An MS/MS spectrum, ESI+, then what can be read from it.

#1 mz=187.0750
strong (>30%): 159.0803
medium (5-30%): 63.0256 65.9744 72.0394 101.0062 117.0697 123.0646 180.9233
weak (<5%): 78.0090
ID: Low-mass fragments fit 117.0697 C9H9+. It comes off at 21.5 min.

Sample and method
Species named by the depositors: Bacteria
Instrument: LTQ Orbitrap
Material: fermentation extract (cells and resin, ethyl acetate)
Strain: isolate KP121
Medium: ISP-2 broth with sea salt
Method: LTQ Orbitrap positive mode
Project: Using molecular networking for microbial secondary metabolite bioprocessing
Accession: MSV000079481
